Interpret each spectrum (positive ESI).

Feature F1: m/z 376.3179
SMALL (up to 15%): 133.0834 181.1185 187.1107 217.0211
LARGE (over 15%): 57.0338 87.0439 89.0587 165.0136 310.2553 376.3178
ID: Low-mass fragments fit 89.0587 C4H9O2+, 87.0439 C4H7O2+, 57.0338 C3H5O+. Often a marker: 89.0587 (polyethylene glycol unit); isomers are possible. Formula: undetermined. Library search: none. Elutes at 7.9 min.

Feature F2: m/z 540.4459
SMALL (up to 15%): 86.0959 133.1611 455.2096 523.2501 525.3952
LARGE (over 15%): 87.0435 [C4H7O2+] 89.0587 133.0853 177.1140 327.2011 [C14H31O8+]
ID: Tentatively CCCCCCCCCCCCCCOCCOCCOCCOCCOCCOCCOCCO or a related isomer (C28H58O8, [M+NH4]+). Likely class: Organooxygen compounds. Elutes at 8.5 min.
Chance of each structure for C28H58O8 [M+NH4]+: CCCCCCCCCCCCCCOCCOCCOCCOCCOCCOCCOCCO (0.58); none of these (0.42)

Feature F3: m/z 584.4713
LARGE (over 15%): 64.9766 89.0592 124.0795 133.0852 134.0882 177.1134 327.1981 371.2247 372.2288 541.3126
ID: Likely CCCCCCCCCCCCCCOCCOCCOCCOCCOCCOCCOCCOCCO or a close isomer (C30H62O9, [M+NH4]+). Elutes at 8.5 min.

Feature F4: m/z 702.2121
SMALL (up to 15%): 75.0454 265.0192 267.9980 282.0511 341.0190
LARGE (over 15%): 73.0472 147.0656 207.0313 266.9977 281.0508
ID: Reads as siloxane background ion. Elutes at 10.8 min.

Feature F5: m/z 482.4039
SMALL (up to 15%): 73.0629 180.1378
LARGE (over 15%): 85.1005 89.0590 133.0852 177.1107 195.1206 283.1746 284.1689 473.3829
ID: Low-mass fragments fit 89.0590 C4H9O2+, 85.1005 C6H13+. Often a marker: 89.0590 (polyethylene glycol unit); isomers are possible. Formula: undetermined. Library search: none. Elutes at 8.0 min.

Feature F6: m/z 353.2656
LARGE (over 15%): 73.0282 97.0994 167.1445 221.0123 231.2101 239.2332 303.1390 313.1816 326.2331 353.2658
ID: Composition C19H38NaO4+; not identified further. This ion alone may not settle the call. Elutes at 8.6 min.

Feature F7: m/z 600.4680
SMALL (up to 15%): 85.0991 90.0629 415.2537 [C18H39O10+ (C12H27N lost)] 467.2057
LARGE (over 15%): 89.0595 [C4H9O2+] 133.0847 177.1120 [C8H17O4+] 583.4387 [C30H63O10+ (NH3 lost)] 584.4484 600.4666 [precursor]
ID: Likely Polidocanol, CCCCCCCCCCCCOCCOCCOCCOCCOCCOCCOCCOCCOCCO or a close isomer (C30H62O10, [M+NH4]+). Likely class: Organooxygen compounds. This scan alone may not settle the call. Elutes at 7.5 min.
Chance of each structure for C30H62O10 [M+NH4]+: Polidocanol, CCCCCCCCCCCCOCCOCCOCCOCCOCCOCCOCCOCCOCCO (0.80); none of these (0.20)

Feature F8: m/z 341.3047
SMALL (up to 15%): 55.0540 [C4H7+] 69.0700 [C5H9+]
LARGE (over 15%): 57.0702 [C4H9+] 71.0858 [C5H11+] 83.0856 [C6H11+] 85.1009 [C6H13+] 95.0851 [C7H11+] 109.1010 [C8H13+] 123.1152 341.3040 [precursor]
ID: Probably MG 18:0, C21H42O4, as [M+H-H2O]+. Elutes at 9.7 min.

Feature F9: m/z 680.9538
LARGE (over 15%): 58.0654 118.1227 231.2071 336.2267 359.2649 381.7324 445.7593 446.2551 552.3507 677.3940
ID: Low-mass fragments fit 118.1227 C6H16NO+, 58.0654 C3H8N+. Formula: undetermined. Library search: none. Elutes at 8.8 min.

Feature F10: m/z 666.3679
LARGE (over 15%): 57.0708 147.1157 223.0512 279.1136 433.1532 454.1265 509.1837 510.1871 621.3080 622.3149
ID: Neutral losses: C2H7N to 621.3080. Low-mass fragments fit 57.0708 C4H9+. Formula: undetermined. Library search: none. Elutes at 10.5 min.

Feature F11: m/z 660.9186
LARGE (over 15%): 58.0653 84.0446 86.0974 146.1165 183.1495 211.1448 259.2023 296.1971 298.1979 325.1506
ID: Low-mass fragments fit 84.0446 C4H6NO+, 58.0653 C3H8N+. Often a marker: 84.0446 (glutamate or glutamine fragment); isomers are possible. Formula: undetermined. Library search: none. Elutes at 7.8 min.

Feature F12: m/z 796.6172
SMALL (up to 15%): 129.0536 [C6H9O3+] 204.1783 367.0535 611.5392 612.5427 739.5500
LARGE (over 15%): 184.0742 613.5554 737.5422 [C41H79NaO7P+ (C3H9N lost)] 796.6176 [precursor]
ID: Tentative composition C44H88NNaO7P+. Likely class: Glycerophospholipids. Elutes at 11.6 min.

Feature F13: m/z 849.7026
SMALL (up to 15%): 89.0575 118.1220 [C6H16NO+] 185.0780 806.0043 843.0579
LARGE (over 15%): 184.0734 [C5H15NO4P+] 849.7006 [precursor]
ID: Composition C47H98N2O8P+; not identified further. Likely class: Glycerophospholipids. This scan alone may not settle the call. Elutes at 8.6 min.

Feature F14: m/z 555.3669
SMALL (up to 15%): 85.0278 [C4H5O2+] 193.0972 197.1302 209.1371 [C9H21O5+] 235.1474 [C18H19+]
LARGE (over 15%): 57.0693 [C4H9+] 69.0699 [C5H9+] 89.0599 249.1643 [C19H21+] 375.3058 [C28H39+ (C6H12O6 lost)]
ID: Tentative composition C34H51O6+. Elutes at 8.2 min.

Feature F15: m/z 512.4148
SMALL (up to 15%): 135.1000
LARGE (over 15%): 57.0695 [C4H9+] 85.1009 [C6H13+] 89.0596 [C4H9O2+] 133.0854 [C6H13O3+] 212.1373 221.1368 [C10H21O5+] 327.2012 [C14H31O8+ (C12H27N lost)] 392.7005 495.3911 [C26H55O8+ (NH3 lost)]
ID: Tentatively Dodecylheptaglycol, CCCCCCCCCCCCOCCOCCOCCOCCOCCOCCOCCO or a related isomer (C26H54O8, [M+NH4]+). Likely class: Organooxygen compounds. Elutes at 7.6 min.
Chance of each structure for C26H54O8 [M+NH4]+: Dodecylheptaglycol, CCCCCCCCCCCCOCCOCCOCCOCCOCCOCCOCCO (0.56); none of these (0.44)

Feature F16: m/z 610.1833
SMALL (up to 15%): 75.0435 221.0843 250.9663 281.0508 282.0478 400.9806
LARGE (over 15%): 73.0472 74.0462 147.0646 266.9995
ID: Reads as siloxane background ion. Elutes at 11.1 min.

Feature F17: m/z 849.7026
SMALL (up to 15%): 424.2522 549.4361 843.0623
LARGE (over 15%): 89.0620 184.0727 [C5H15NO4P+] 186.0712 438.5305 590.4807 764.4671 849.6994 [precursor]
ID: C47H98N2O8P+; most likely C47H94NO8P as [M+NH4]+. No structure assigned. Elutes at 7.7 min.

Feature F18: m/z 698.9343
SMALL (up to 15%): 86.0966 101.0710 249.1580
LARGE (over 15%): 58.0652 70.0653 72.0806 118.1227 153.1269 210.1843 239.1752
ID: Low-mass fragments fit 118.1227 C6H16NO+, 101.0710 C4H9N2O+, 86.0966 C5H12N+, 72.0806 C4H10N+, 70.0653 C4H8N+, 58.0652 C3H8N+. Often a marker: 70.0653 (proline immonium); isomers are possible. Formula: undetermined. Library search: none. Elutes at 7.4 min.

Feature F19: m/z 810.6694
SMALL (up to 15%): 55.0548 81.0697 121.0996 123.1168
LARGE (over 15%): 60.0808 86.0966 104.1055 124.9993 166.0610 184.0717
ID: Low-mass fragments fit 123.1168 C9H15+, 86.0966 C5H12N+, 81.0697 C6H9+, 60.0808 C3H10N+, 55.0548 C4H7+. Formula: undetermined. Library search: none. Elutes at 9.9 min.

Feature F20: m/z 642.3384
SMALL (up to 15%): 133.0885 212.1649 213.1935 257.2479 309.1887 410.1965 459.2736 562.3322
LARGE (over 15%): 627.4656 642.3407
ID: Formula: undetermined. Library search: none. Elutes at 7.7 min.

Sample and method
Organism: Tolypocladium inflatum
Mass spectrometer: 6545 Q-TOF LC/MS
Preparation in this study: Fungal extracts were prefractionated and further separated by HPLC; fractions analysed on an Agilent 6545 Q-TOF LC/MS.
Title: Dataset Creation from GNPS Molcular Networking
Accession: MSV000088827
